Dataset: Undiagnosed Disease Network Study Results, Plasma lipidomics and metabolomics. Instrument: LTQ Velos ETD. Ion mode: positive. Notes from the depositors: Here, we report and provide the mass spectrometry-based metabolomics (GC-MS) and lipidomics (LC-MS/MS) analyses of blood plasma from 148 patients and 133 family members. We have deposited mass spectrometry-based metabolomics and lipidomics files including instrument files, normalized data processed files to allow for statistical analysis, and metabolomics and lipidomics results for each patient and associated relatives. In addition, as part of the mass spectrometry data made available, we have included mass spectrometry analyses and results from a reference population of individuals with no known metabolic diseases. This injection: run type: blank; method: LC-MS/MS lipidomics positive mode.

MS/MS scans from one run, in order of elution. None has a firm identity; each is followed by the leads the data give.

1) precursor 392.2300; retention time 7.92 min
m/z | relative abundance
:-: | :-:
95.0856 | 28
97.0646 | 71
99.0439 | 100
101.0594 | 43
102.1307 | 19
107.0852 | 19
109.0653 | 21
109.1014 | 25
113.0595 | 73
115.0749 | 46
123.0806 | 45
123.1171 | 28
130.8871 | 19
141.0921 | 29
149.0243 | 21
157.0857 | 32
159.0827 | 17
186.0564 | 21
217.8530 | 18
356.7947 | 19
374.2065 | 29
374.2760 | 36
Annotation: Small ions: 157.0857 C8H13O3+, 123.1171 C9H15+, 123.0806 C8H11O+, 113.0595 C6H9O2+, 109.1014 C8H13+, 109.0653 C7H9O+, 107.0852 C8H11+, 101.0594 C5H9O2+, 99.0439 C5H7O2+, 97.0646 C6H9O+, 95.0856 C7H11+.

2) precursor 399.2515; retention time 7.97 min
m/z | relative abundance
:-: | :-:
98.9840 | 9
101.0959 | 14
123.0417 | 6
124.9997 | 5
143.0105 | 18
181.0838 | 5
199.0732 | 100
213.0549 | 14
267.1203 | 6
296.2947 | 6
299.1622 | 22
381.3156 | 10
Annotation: Likely Tri(butoxyethyl)phosphate, CCCCOCCOP(=O)(OCCOCCCC)OCCOCCCC (C18H39O7P, [M+H]+).
Candidates for C18H39O7P [M+H]+, with the chance of each: Tri(butoxyethyl)phosphate, CCCCOCCOP(=O)(OCCOCCCC)OCCOCCCC (89%); none of these (11%)
Fragment ions: 299.1622: C12H28O6P+; 199.0732: C6H16O5P+; 143.0105: C2H8O5P+; 124.9997: C2H6O4P+; 101.0959: C6H13O+; 98.9840: H4O4P+

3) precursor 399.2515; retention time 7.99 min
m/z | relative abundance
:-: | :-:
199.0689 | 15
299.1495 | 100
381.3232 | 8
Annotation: Composition C18H40O7P+; not identified further. A better scan would help confirm this. Some main peaks are unassigned, so the spectrum may be mixed.

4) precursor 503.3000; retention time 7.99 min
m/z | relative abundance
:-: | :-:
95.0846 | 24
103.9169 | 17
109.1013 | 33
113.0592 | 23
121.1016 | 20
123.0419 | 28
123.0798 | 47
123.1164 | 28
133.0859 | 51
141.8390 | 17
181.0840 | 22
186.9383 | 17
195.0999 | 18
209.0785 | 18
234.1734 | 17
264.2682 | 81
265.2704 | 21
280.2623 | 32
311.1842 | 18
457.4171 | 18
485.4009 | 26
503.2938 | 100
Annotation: Small ions: 133.0859 C6H13O3+, 121.1016 C9H13+, 109.1013 C8H13+. Commonly read as 133.0859 (polyethylene glycol unit), though other structures fit.

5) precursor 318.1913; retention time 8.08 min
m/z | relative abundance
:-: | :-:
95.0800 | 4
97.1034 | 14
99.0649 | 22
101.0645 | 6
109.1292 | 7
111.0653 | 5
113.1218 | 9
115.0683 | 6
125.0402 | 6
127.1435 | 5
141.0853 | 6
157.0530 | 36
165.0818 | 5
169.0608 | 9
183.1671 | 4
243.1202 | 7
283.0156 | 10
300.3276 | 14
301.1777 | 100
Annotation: Composition C15H28NO6+; not identified further. A better scan would help confirm this. Some main peaks are unassigned, so the spectrum may be mixed.

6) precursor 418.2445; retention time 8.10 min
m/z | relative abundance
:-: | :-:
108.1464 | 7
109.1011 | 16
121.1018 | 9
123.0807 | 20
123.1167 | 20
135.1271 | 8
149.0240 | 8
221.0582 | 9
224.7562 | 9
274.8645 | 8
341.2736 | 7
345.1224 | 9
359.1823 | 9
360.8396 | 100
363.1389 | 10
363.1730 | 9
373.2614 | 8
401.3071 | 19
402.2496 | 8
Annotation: Small ions: 123.1167 C9H15+, 123.0807 C8H11O+, 109.1011 C8H13+.

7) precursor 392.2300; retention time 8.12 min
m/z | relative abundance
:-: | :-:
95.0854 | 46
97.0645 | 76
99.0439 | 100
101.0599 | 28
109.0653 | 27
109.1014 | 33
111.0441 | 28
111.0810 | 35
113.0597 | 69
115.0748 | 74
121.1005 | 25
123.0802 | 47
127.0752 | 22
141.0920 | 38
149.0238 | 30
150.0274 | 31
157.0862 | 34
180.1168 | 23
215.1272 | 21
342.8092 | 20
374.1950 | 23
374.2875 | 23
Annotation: Small ions: 157.0862 C8H13O3+, 127.0752 C7H11O2+, 123.0802 C8H11O+, 113.0597 C6H9O2+, 111.0810 C7H11O+, 111.0441 C6H7O2+, 109.1014 C8H13+, 109.0653 C7H9O+, 101.0599 C5H9O2+, 99.0439 C5H7O2+, 97.0645 C6H9O+, 95.0854 C7H11+.

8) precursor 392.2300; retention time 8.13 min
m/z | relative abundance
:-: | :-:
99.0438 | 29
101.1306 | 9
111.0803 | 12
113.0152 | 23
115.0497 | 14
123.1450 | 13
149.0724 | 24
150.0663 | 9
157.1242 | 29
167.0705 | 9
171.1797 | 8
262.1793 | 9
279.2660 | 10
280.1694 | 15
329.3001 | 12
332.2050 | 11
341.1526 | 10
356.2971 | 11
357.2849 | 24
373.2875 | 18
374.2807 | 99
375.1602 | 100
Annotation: Small ions: 167.0705 C9H11O3+, 111.0803 C7H11O+, 99.0438 C5H7O2+.
